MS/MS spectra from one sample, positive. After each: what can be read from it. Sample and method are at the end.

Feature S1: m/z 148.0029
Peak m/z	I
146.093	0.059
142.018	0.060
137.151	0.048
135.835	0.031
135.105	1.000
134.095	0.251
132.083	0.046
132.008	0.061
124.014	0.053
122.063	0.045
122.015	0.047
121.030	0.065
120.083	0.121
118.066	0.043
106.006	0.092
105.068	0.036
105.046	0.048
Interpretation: Ion formula probably C2H7NNaO3S+. Much of the strong signal is not assigned to this ion. Eluted at 6.0 min.

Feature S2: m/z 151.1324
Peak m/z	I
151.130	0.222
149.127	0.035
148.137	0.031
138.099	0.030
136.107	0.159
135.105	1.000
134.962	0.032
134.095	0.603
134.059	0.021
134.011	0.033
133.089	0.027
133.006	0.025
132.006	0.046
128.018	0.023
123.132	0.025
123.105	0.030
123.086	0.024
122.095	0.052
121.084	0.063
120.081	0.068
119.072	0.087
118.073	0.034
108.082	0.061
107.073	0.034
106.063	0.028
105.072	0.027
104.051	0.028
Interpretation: By mass alone: 121.084 C5H13O3+. Eluted at 6.6 min.

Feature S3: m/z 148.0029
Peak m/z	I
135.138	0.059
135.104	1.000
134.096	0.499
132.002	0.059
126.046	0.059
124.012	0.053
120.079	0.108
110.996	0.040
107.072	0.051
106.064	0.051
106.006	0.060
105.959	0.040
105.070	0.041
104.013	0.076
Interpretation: Ion formula probably C2H7NNaO3S+. Much of the strong signal is not assigned to this ion. Eluted at 6.8 min.

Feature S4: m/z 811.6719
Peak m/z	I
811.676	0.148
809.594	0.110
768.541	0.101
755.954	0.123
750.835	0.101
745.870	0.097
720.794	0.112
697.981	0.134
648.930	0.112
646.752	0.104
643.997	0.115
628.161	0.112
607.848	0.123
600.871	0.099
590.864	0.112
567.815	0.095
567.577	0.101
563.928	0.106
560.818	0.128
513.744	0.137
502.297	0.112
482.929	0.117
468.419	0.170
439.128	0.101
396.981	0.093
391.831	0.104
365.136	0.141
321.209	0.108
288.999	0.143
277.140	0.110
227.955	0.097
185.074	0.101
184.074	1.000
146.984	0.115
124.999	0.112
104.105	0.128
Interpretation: Ion C47H92N2O6P+, likely [M+H]+ of C47H91N2O6P; structure open. Eluted at 10.7 min.

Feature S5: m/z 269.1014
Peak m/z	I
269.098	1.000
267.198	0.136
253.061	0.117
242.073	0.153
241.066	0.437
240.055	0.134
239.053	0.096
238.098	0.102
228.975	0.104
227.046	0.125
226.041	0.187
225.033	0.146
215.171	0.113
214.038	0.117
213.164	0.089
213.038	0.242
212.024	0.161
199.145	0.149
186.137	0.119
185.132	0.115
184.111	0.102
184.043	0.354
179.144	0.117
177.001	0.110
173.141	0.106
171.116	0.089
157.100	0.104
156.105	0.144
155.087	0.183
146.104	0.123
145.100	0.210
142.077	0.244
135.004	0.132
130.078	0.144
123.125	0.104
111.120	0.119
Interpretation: [M+H]+ of C17H16OS; a weak lead is 2,4-Diethyl-thioxanthen-9-one, CCc1cc(CC)c2sc3ccccc3c(=O)c2c1 or something close to it. Much of the strong signal is not assigned to this ion. Eluted at 11.0 min.

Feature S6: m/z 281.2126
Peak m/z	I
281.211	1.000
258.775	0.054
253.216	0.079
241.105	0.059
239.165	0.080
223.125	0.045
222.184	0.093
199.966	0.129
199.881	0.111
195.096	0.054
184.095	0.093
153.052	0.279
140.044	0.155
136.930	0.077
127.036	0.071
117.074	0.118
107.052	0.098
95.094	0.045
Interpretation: Precursor loses CO to 253.216, C3H6 to 239.165. Eluted at 11.5 min.

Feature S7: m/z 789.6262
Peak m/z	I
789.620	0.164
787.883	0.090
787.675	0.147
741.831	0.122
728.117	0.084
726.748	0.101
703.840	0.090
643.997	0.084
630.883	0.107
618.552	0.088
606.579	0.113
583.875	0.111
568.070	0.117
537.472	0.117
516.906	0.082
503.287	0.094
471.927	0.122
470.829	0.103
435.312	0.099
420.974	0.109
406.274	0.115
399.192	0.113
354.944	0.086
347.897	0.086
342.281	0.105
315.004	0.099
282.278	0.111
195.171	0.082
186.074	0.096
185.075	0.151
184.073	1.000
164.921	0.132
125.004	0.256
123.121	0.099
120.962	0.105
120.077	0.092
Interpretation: Ion formula probably C44H87NO8P+. What was isolated is the M+1 isotope of that ion. Eluted at 11.7 min.

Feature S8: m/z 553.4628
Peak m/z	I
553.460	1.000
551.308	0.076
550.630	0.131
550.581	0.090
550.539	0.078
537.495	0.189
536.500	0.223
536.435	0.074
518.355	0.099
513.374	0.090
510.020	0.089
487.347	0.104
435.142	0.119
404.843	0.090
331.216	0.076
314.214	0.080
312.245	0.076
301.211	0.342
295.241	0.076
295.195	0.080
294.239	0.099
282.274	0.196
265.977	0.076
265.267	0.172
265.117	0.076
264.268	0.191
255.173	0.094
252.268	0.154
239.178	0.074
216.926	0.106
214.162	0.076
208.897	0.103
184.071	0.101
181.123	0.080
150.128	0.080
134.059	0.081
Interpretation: Precursor loses NH3 to 536.435. By mass alone: 150.128 C10H16N+. Eluted at 12.4 min.

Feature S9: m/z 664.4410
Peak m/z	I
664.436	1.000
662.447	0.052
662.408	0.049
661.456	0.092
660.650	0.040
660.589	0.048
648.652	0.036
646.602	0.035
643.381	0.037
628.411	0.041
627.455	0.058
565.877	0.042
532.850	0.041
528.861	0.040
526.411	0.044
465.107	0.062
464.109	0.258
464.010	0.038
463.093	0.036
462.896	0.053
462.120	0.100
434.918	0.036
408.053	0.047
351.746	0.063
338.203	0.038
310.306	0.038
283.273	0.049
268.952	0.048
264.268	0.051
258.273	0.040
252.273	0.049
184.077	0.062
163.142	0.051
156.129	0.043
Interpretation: Precursor loses 2 H2O to 628.411. By mass alone: 163.142 C7H19N2O2+. Eluted at 12.9 min.

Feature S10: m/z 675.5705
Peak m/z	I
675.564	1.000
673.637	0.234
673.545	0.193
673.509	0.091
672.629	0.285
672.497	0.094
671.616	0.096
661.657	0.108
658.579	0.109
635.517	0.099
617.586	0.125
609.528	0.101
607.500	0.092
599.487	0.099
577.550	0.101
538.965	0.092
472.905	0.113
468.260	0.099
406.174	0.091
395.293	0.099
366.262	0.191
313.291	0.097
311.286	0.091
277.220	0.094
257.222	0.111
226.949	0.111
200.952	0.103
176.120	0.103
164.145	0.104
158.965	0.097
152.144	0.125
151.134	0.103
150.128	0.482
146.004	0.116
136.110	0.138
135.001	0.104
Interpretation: Precursor loses C5H8 to 607.500. By mass alone: 164.145 C11H18N+, 152.144 C10H18N+. Eluted at 14.1 min.

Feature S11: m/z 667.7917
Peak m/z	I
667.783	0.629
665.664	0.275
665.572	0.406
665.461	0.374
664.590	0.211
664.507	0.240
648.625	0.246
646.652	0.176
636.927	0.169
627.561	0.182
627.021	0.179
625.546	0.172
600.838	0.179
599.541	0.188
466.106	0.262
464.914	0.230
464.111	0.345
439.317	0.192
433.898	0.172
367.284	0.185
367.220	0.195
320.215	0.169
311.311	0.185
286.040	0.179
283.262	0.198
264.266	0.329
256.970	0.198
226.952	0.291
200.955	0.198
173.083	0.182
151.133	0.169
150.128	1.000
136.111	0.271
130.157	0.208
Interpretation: By mass alone: 150.128 C10H16N+, 130.157 C8H20N+. Eluted at 14.1 min.

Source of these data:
Source given for the study: mixed oral bacterial isolates
Instrument: maXis
Material: biofilm extract
Dataset: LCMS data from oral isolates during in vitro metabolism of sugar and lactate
